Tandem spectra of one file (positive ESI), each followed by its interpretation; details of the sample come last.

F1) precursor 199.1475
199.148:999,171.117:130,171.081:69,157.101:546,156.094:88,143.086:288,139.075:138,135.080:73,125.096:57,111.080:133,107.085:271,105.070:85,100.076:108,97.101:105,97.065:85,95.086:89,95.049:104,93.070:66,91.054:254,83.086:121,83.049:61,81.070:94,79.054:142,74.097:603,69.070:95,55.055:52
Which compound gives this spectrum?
The ion is C15H19+. (p = 0.99). RT = 4.8 min.
Assigned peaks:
- 55.055 C4H7+
- 69.070 C5H9+
- 79.054 C6H7+
- 81.070 C6H9+
- 83.086 C6H11+
- 91.054 C7H7+
- 93.070 C7H9+
- 95.086 C7H11+
- 97.101 C7H13+
- 105.070 C8H9+ (loss of C7H10)
- 107.085 C8H11+ (loss of C7H8)
- 143.086 C11H11+ (loss of C4H8)
- 156.094 C12H12+•
- 157.101 C12H13+ (loss of C3H6)
- 171.117 C13H15+ (loss of C2H4)
- 199.148 precursor

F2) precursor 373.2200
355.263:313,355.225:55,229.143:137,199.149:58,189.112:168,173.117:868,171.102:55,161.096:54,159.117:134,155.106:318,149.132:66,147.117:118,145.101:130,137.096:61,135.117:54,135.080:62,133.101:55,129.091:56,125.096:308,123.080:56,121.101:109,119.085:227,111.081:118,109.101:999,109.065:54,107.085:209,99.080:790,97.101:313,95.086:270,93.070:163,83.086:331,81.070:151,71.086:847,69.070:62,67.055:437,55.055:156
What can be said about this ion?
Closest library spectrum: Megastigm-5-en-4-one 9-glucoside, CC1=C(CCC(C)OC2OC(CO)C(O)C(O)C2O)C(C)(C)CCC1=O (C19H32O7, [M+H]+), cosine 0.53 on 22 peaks; too weak to name it. Low-mass fragments fit 173.117 C9H17O3+, 171.102 C9H15O3+, 159.117 C12H15+, 155.106 C9H15O2+, 149.132 C11H17+, 147.117 C11H15+, 145.101 C11H13+, 137.096 C9H13O+, 135.117 C10H15+, 135.080 C9H11O+, 133.101 C10H13+, 129.091 C7H13O2+, 125.096 C8H13O+, 123.080 C8H11O+, 121.101 C9H13+, 119.085 C9H11+, 111.081 C7H11O+, 109.101 C8H13+, 109.065 C7H9O+, 107.085 C8H11+, 99.080 C6H11O+, 97.101 C7H13+, 95.086 C7H11+, 93.070 C7H9+, 83.086 C6H11+, 81.070 C6H9+, 71.086 C5H11+, 69.070 C5H9+, 67.055 C5H7+, 55.055 C4H7+. RT = 4.9 min

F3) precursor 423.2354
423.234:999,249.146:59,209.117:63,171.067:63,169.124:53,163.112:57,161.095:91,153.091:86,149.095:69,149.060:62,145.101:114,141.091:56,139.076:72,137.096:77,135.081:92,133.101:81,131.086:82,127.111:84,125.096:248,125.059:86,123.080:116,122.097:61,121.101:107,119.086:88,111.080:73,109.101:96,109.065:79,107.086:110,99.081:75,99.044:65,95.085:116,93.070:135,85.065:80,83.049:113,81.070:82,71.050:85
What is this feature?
Ranked ion formulas (unconfirmed): C21H36NaO7+ (91% of fragment height). Low-mass fragments fit 171.067 C9H7N4+, 163.112 C11H15O+, 145.101 C11H13+, 141.091 C8H13O2+, 139.076 C8H11O2+, 137.096 C9H13O+, 135.081 C9H11O+, 133.101 C10H13+, 125.096 C8H13O+, 125.059 C7H9O2+, 123.080 C8H11O+, 121.101 C9H13+, 119.086 C9H11+, 111.080 C7H11O+, 109.101 C8H13+, 109.065 C7H9O+, 107.086 C8H11+, 99.081 C6H11O+, 99.044 C5H7O2+, 95.085 C7H11+, 93.070 C7H9+, 85.065 C5H9O+, 83.049 C5H7O+, 81.070 C6H9+, 71.050 C4H7O+. RT = 4.8 min

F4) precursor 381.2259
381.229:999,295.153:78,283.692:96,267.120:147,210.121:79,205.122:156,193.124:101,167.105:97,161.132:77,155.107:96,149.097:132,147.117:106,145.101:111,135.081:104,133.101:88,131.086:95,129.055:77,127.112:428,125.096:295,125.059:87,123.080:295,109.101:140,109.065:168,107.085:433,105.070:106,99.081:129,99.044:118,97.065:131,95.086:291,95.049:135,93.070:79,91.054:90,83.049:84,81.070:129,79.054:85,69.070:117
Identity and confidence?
Best ion formula, uncertain: C21H33O6+. (p = 0.64). RT = 4.7 min.
Assigned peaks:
- 69.070 C5H9+
- 79.054 C6H7+
- 81.070 C6H9+
- 83.049 C5H7O+
- 91.054 C7H7+
- 93.070 C7H9+
- 95.049 C6H7O+
- 95.086 C7H11+
- 97.065 C6H9O+
- 99.044 C5H7O2+
- 99.081 C6H11O+
- 105.070 C8H9+
- 107.085 C8H11+
- 109.065 C7H9O+
- 109.101 C8H13+
- 123.080 C8H11O+
- 125.059 C7H9O2+
- 125.096 C8H13O+
- 127.112 C8H15O+
- 129.055 C6H9O3+
- 131.086 C10H11+
- 133.101 C10H13+
- 135.081 C9H11O+
- 145.101 C11H13+
- 147.117 C11H15+
- 149.097 C10H13O+
- 155.107 C9H15O2+
- 161.132 C12H17+
- 205.122 C13H17O2+
- 295.153 C16H23O5+ (loss of C5H10O)
- 381.229 precursor

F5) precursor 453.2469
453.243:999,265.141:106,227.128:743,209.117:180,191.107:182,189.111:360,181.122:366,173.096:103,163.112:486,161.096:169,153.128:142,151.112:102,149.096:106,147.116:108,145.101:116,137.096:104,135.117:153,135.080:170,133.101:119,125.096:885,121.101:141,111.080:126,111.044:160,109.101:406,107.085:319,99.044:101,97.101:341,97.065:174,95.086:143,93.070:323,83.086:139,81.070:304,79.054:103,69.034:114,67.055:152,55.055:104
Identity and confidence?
The ion at 227.128 would be the monomer if this is a proton-bound dimer. Ranked ion formulas (unconfirmed): C24H37O8+ (100% of fragment height). Under C24H37O8+: assigned ions: 227.128 C12H19O4+, 209.117 C12H17O3+, 191.107 C12H15O2+, 189.111 C9H17O4+, 181.122 C11H17O2+, 173.096 C12H13O+, 163.112 C11H15O+, 161.096 C11H13O+, 153.128 C10H17O+, 151.112 C10H15O+, 149.096 C10H13O+, 147.116 C11H15+, 145.101 C11H13+, 137.096 C9H13O+, 135.117 C10H15+, 135.080 C9H11O+, 133.101 C10H13+, 125.096 C8H13O+, 121.101 C9H13+, 111.080 C7H11O+, 111.044 C6H7O2+, 109.101 C8H13+, 107.085 C8H11+, 99.044 C5H7O2+, 97.101 C7H13+, 97.065 C6H9O+, 95.086 C7H11+, 93.070 C7H9+, 83.086 C6H11+, 81.070 C6H9+, 79.054 C6H7+, 69.034 C4H5O+, 67.055 C5H7+, 55.055 C4H7+. RT = 4.8 min

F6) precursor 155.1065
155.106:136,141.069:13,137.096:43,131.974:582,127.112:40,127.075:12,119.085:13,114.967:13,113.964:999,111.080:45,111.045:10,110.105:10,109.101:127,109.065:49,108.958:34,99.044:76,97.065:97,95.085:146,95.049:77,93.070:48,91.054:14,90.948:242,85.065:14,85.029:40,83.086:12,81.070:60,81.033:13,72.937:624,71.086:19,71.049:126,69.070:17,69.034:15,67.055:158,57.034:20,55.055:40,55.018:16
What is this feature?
Likely formula C9H14O2 ([M+H]+, ion C9H15O2+). Much of the strong signal is not assigned to this ion. RT = 4.7 min

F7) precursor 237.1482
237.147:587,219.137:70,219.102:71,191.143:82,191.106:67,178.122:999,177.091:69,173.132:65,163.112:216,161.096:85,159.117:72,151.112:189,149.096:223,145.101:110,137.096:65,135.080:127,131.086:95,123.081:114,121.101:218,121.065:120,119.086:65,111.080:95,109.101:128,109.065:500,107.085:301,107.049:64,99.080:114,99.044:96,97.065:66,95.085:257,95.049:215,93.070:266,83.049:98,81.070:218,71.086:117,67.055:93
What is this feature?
The ion is C14H21O3+. (p = 1.00). RT = 4.7 min.
Assigned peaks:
- 67.055 C5H7+
- 71.086 C5H11+
- 81.070 C6H9+
- 83.049 C5H7O+
- 93.070 C7H9+
- 95.049 C6H7O+
- 95.085 C7H11+
- 97.065 C6H9O+
- 99.044 C5H7O2+
- 99.080 C6H11O+
- 107.049 C7H7O+
- 107.085 C8H11+
- 109.065 C7H9O+
- 109.101 C8H13+
- 111.080 C7H11O+
- 119.086 C9H11+
- 121.065 C8H9O+
- 121.101 C9H13+
- 123.081 C8H11O+
- 131.086 C10H11+
- 135.080 C9H11O+
- 137.096 C9H13O+
- 145.101 C11H13+ (loss of C3H8O3)
- 149.096 C10H13O+ (loss of C4H8O2)
- 151.112 C10H15O+ (loss of C4H6O2)
- 159.117 C12H15+ (loss of C2H6O3)
- 161.096 C11H13O+ (loss of C3H8O2)
- 163.112 C11H15O+ (loss of C3H6O2)
- 173.132 C13H17+ (loss of CH2O2 + H2O)
- 177.091 C11H13O2+ (loss of C3H8O)
- 191.106 C12H15O2+ (loss of C2H6O)
- 191.143 C13H19O+ (loss of CH2O2)
- 237.147 precursor

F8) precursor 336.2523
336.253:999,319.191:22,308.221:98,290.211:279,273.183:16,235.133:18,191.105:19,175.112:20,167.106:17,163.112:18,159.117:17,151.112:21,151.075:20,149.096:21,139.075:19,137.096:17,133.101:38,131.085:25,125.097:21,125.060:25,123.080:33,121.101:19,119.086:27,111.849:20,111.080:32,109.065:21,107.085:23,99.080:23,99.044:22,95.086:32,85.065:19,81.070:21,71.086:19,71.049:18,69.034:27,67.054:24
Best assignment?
Best ion formula, uncertain: C20H34NO3+. (p = 0.89). RT = 4.8 min.
Assigned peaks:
- 67.054 C5H7+
- 69.034 C4H5O+
- 71.049 C4H7O+
- 71.086 C5H11+
- 81.070 C6H9+
- 85.065 C5H9O+
- 95.086 C7H11+
- 99.044 C5H7O2+
- 99.080 C6H11O+
- 107.085 C8H11+
- 109.065 C7H9O+
- 111.080 C7H11O+
- 119.086 C9H11+
- 121.101 C9H13+
- 123.080 C8H11O+
- 125.060 C7H9O2+
- 125.097 C8H13O+
- 131.085 C10H11+
- 133.101 C10H13+
- 137.096 C9H13O+
- 139.075 C8H11O2+
- 149.096 C10H13O+
- 151.075 C9H11O2+
- 151.112 C10H15O+
- 159.117 C12H15+
- 163.112 C11H15O+
- 167.106 C10H15O2+
- 175.112 C12H15O+
- 235.133 C14H19O3+
- 290.211 C18H28NO2+ (loss of C2H6O)
- 308.221 C18H30NO3+ (loss of C2H4)
- 336.253 precursor

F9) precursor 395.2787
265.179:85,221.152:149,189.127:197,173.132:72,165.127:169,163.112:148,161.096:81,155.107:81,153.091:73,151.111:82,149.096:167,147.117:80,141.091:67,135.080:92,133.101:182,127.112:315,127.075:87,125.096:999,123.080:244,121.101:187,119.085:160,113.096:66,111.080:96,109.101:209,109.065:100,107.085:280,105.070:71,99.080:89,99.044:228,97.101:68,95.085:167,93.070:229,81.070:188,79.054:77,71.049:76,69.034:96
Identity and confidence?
Best ion formula, uncertain: C23H39O5+. The call may need more than this one scan. (p = 0.67). RT = 4.7 min.
Assigned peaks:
- 69.034 C4H5O+
- 71.049 C4H7O+
- 79.054 C6H7+
- 81.070 C6H9+
- 93.070 C7H9+
- 95.085 C7H11+
- 97.101 C7H13+
- 99.044 C5H7O2+
- 99.080 C6H11O+
- 105.070 C8H9+
- 107.085 C8H11+
- 109.065 C7H9O+
- 109.101 C8H13+
- 111.080 C7H11O+
- 113.096 C7H13O+
- 119.085 C9H11+
- 121.101 C9H13+
- 123.080 C8H11O+
- 125.096 C8H13O+
- 127.075 C7H11O2+
- 127.112 C8H15O+
- 133.101 C10H13+
- 135.080 C9H11O+
- 141.091 C8H13O2+
- 147.117 C11H15+
- 149.096 C10H13O+
- 151.111 C10H15O+
- 153.091 C9H13O2+
- 155.107 C9H15O2+
- 161.096 C11H13O+
- 163.112 C11H15O+
- 165.127 C11H17O+
- 173.132 C13H17+
- 189.127 C13H17O+
- 265.179 C16H25O3+

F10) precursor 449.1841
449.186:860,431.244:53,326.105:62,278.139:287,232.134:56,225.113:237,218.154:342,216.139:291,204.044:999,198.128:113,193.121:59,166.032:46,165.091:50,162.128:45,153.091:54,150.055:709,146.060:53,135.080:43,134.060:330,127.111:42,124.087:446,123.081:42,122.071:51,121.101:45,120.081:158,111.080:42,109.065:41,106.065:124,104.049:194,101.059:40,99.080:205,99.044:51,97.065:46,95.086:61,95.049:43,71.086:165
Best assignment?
Likely formula C21H28N4O5S ([M+H]+, ion C21H29N4O5S+). (p = 0.80). RT = 4.7 min.
Assigned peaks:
- 71.086 C5H11+
- 95.049 C6H7O+
- 95.086 C7H11+
- 97.065 C6H9O+
- 99.044 C5H7O2+
- 99.080 C6H11O+
- 104.049 C7H6N+
- 106.065 C7H8N+
- 109.065 C7H9O+
- 111.080 C7H11O+
- 120.081 C8H10N+
- 121.101 C9H13+
- 122.071 C6H8N3+
- 123.081 C8H11O+
- 124.087 C6H10N3+
- 127.111 C8H15O+
- 134.060 C8H8NO+
- 135.080 C9H11O+
- 146.060 C9H8NO+
- 150.055 C8H8NO2+
- 153.091 C9H13O2+
- 162.128 C11H16N+
- 165.091 C10H13O2+
- 166.032 C8H8NOS+
- 198.128 C14H16N+
- 216.139 C14H18NO+
- 218.154 C14H20NO+
- 225.113 C13H13N4+
- 232.134 C14H18NO2+
- 278.139 C15H20NO4+
- 326.105 C15H20NO5S+
- 449.186 precursor
Chance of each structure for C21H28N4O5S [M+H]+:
- CCCCCC(=O)CC(Nc1ccc(S(=O)(=O)Nc2nc(C)cc(C)n2)cc1)C(=O)O (in silico), p=11%
- other, p=89%

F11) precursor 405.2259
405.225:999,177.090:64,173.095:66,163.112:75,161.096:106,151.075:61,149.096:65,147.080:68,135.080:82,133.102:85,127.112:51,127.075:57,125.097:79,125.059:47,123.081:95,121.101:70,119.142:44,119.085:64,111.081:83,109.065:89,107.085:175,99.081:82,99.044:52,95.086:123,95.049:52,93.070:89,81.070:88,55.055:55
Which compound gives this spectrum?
Best ion formula, uncertain: C23H33O6+. (p = 0.81). RT = 4.7 min.
Assigned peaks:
- 55.055 C4H7+
- 81.070 C6H9+
- 93.070 C7H9+
- 95.049 C6H7O+
- 95.086 C7H11+
- 99.044 C5H7O2+
- 99.081 C6H11O+
- 107.085 C8H11+
- 109.065 C7H9O+
- 111.081 C7H11O+
- 119.085 C9H11+
- 121.101 C9H13+
- 123.081 C8H11O+
- 125.059 C7H9O2+
- 125.097 C8H13O+
- 127.075 C7H11O2+
- 127.112 C8H15O+
- 133.102 C10H13+
- 135.080 C9H11O+
- 147.080 C10H11O+
- 149.096 C10H13O+
- 151.075 C9H11O2+
- 161.096 C11H13O+
- 163.112 C11H15O+
- 173.095 C12H13O+
- 405.225 precursor

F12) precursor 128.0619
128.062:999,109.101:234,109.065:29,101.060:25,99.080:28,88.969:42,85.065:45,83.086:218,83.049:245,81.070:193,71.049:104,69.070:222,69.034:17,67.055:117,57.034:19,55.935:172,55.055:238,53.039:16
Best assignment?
Low-mass fragments fit 67.055 C5H7+, 53.039 C4H5+. RT = 4.7 min

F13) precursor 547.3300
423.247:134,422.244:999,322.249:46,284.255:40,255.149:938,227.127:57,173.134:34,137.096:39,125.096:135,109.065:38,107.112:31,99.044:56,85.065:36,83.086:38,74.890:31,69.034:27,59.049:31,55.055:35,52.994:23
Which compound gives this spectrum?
Likely formula C32H42N4O4 ([M+H]+, ion C32H43N4O4+). (p = 0.76). RT = 4.8 min.
Assigned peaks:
- 99.044 C5H7O2+
- 125.096 C8H13O+
- 227.127 C12H19O4+
- 255.149 C16H19N2O+
- 322.249 C18H32N3O2+
- 422.244 C25H32N3O3+

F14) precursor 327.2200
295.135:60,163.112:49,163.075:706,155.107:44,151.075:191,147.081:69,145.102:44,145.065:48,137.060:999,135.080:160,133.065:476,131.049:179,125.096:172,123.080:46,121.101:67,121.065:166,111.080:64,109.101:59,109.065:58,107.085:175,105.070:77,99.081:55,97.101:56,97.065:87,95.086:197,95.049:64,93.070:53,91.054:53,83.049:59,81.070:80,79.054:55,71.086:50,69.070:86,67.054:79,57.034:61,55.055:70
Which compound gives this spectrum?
Low-mass fragments fit 135.080 C9H11O+, 125.096 C8H13O+, 121.101 C9H13+, 121.065 C8H9O+, 111.080 C7H11O+, 109.101 C8H13+, 109.065 C7H9O+, 107.085 C8H11+, 105.070 C8H9+, 99.081 C6H11O+, 97.101 C7H13+, 97.065 C6H9O+, 95.086 C7H11+, 95.049 C6H7O+, 93.070 C7H9+, 91.054 C7H7+, 83.049 C5H7O+, 81.070 C6H9+, 79.054 C6H7+, 71.086 C5H11+, 69.070 C5H9+, 67.054 C5H7+, 57.034 C3H5O+. RT = 4.7 min

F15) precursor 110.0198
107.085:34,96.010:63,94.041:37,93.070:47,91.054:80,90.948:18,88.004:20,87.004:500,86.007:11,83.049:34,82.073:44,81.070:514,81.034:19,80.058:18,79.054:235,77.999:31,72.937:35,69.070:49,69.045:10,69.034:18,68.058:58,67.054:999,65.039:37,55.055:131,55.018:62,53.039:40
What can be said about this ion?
Likely magnesium adduct ion: MgC2H4N3O+. This scan alone may not settle the call. (p = 0.90). RT = 4.9 min

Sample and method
Sample origin: Homo sapiens
Acquired on: Q Exactive
This injection: treatment: sleep restriction/sleep loss; method: C18 reverse phase, positive mode, Q Exactive; extract: ethanol-water (9:1); time: visit 2; material: stool
Dataset: ONR Primary - Stool
